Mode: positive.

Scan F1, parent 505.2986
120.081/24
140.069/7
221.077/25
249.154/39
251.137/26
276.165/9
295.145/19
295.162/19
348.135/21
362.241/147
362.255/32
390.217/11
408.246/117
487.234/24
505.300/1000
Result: Tentative composition C24H42N4NaO6+. (p = 0.68). Retention time: 17.1 min.
Ranked candidates for C24H42N4O6 [M+Na]+: CCC(C)C(NC=O)C(=O)NC(C(=O)NC(C(=O)N1CCCC1C(=O)O)C(C)CC)C(C)CC (in silico) 0.11; other 0.89
Assigned peaks: 120.081 C8H10N+; 140.069 C5H11NNaO2+; 221.077 C7H13N2O6+; 362.241 C18H33N3NaO3+; 408.246 C19H35N3NaO5+ loss of C5H7NO; 505.300 C24H42N4NaO6+ (precursor)

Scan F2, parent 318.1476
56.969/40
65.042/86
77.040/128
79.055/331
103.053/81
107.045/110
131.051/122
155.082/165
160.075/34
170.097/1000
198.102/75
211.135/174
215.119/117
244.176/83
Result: Small ions: 170.097 C12H12N+, 79.055 C6H7+. Formula candidates: C13H24N3O4S+, score 0.22. Retention time: 17.0 min.

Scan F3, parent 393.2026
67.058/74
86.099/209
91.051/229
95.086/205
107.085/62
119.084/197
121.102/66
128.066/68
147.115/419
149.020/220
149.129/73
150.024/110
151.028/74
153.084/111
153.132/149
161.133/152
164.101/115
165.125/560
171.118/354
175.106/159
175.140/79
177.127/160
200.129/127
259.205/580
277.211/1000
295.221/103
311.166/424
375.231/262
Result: Small ions: 171.118 C13H15+, 161.133 C12H17+, 121.102 C9H13+, 107.085 C8H11+, 95.086 C7H11+. Retention time: 17.0 min.

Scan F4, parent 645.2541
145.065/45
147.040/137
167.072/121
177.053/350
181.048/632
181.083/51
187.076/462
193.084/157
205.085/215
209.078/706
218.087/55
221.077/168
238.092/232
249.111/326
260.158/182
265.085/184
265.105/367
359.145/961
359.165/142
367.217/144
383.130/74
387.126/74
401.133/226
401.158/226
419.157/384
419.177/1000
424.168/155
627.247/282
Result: Losses from the precursor: H2O to 627.247. Formula candidates: C34H37N4O9+, score 0.14. Retention time: 17.1 min.

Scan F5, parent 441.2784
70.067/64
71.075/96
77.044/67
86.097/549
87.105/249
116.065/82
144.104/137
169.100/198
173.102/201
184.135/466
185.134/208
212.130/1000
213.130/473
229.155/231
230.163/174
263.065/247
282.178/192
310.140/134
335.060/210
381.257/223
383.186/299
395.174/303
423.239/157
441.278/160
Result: Tentative composition C22H38N3O6+. What was isolated is the M+1 isotope of that ion. Retention time: 17.0 min.

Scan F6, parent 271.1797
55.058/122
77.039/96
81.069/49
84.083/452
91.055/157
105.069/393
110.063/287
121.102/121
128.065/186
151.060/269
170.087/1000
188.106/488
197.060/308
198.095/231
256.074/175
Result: Composition C17H23N2O+; not identified further. A better scan would help confirm this. Some main peaks are unassigned, so the spectrum may be mixed. Retention time: 17.1 min.

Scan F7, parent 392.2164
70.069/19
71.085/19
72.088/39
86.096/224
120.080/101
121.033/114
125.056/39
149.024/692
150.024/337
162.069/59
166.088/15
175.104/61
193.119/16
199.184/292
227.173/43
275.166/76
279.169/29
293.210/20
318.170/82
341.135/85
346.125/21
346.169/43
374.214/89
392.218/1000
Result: Tentative composition C18H31N3NaO5+. This ion alone may not settle the call. (p = 0.70). Retention time: 17.0 min.
Assigned peaks: 86.096 C5H12N+; 125.056 C2H9N2O4+; 149.024 C8H5O3+; 227.173 C10H24N2NaO2+; 275.166 C17H23O3+; 279.169 C13H24N2NaO3+; 392.218 C18H31N3NaO5+ (precursor)

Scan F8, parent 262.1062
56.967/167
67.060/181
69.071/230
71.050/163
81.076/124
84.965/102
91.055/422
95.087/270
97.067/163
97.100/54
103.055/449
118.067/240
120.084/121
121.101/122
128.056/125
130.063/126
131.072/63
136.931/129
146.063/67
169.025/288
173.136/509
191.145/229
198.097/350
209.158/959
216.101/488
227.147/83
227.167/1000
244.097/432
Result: Likely formula C14H15NO4 ([M+H]+, ion C14H16NO4+). Some main peaks are unassigned, so the spectrum may be mixed. Retention time: 17.0 min.

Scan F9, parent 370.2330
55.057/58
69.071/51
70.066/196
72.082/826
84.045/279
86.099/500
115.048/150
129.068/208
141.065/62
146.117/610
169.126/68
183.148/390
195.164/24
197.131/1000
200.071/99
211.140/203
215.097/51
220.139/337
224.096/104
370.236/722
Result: Small ions: 84.045 C4H6NO+, 72.082 C4H10N+, 70.066 C4H8N+, 69.071 C5H9+. Commonly read as 84.045 (glutamate or glutamine fragment), 70.066 (proline immonium), though other structures fit. Retention time: 17.0 min.

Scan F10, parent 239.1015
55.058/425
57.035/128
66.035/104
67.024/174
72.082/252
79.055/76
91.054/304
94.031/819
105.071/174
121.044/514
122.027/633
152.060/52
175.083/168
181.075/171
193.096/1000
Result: Tentative composition C11H15N2O4+. Some main peaks are unassigned, so the spectrum may be mixed. Retention time: 17.1 min.

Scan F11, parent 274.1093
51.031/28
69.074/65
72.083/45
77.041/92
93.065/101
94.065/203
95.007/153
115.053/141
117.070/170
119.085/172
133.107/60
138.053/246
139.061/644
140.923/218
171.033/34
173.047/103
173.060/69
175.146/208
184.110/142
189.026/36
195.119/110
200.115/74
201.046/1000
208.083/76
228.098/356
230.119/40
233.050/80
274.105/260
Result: Small ions: 117.070 C9H9+, 94.065 C6H8N+. Retention time: 17.1 min.

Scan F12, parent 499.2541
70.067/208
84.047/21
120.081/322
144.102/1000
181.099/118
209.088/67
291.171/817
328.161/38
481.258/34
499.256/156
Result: Likely formula C26H34N4O6 ([M+H]+, ion C26H35N4O6+). (p = 0.81). Retention time: 17.1 min.
Ranked candidates for C26H34N4O6 [M+H]+: CCOC(=O)C1CCCN1C(=O)C(Cc1ccccc1)NC(=O)C1CCCN1C(=O)C1CCC(=O)N1 (in silico) 0.13; other 0.87
Assigned peaks: 120.081 C8H10N+; 144.102 C7H14NO2+; 209.088 C5H13N4O5+; 291.171 C16H23N2O3+; 499.256 C26H35N4O6+ (precursor)

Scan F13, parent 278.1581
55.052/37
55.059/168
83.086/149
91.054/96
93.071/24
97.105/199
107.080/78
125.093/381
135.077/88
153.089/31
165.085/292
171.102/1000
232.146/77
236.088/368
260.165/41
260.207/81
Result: Small ions: 91.054 C7H7+, 83.086 C6H11+. Retention time: 17.1 min.

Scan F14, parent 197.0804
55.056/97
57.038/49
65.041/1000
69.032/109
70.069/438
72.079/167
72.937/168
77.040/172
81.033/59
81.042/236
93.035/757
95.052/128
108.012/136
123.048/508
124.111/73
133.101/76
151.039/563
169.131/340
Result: Likely formula C10H12O4 ([M+H]+, ion C10H13O4+). Some main peaks are unassigned, so the spectrum may be mixed. Retention time: 17.1 min.

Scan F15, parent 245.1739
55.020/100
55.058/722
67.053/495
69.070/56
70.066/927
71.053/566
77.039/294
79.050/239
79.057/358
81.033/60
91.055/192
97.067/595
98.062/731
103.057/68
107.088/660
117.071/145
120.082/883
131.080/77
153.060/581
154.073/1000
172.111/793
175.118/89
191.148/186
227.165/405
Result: Losses from the precursor: H2O to 227.165. Small ions: 120.082 C8H10N+, 70.066 C4H8N+, 69.070 C5H9+. Commonly read as 120.082 (phenylalanine immonium), 70.066 (proline immonium), though other structures fit. Retention time: 17.0 min.

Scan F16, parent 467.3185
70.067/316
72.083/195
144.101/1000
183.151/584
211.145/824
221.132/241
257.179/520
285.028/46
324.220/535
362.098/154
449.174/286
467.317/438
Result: Likely formula C24H42N4O5 ([M+H]+, ion C24H43N4O5+). (p = 0.89). Retention time: 17.1 min.
Assigned peaks: 144.101 C7H14NO2+; 183.151 C10H19N2O+; 211.145 C11H19N2O2+; 221.132 C17H17+; 257.179 C17H23NO+•

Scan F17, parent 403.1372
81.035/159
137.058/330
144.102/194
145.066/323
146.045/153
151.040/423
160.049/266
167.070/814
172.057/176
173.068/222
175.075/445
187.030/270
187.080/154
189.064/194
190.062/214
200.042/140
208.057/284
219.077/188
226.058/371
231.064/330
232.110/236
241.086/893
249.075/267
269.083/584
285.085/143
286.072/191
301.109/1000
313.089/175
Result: Tentative composition C21H23O8+. (p = 0.54). Retention time: 17.0 min.
Assigned peaks: 81.035 C5H5O+; 145.066 C10H9O+; 151.040 C8H7O3+; 167.070 C9H11O3+; 175.075 C11H11O2+; 190.062 C11H10O3+•; 232.110 C14H16O3+•; 241.086 C15H13O3+; 249.075 C13H13O5+; 269.083 C16H13O4+; 301.109 C17H17O5+; 313.089 C21H13O3+ loss of H10O5

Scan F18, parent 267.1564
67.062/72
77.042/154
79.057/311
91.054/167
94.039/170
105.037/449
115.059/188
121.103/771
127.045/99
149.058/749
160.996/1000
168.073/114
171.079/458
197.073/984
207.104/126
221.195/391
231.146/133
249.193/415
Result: Not annotated. Retention time: 17.0 min.

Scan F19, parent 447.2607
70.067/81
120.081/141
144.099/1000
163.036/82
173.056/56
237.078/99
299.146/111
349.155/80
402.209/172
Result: Small ions: 173.056 C6H9N2O4+, 120.081 C8H10N+. Retention time: 17.0 min.

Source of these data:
Source given for the study: vinegar
Instrument: Agilent 5977B,  TripleTOF5600
Sample metadata: material: commercial vinegar
Dataset: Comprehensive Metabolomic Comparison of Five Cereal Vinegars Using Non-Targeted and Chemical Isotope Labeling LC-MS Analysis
Tags: GC-MS, LC-MS
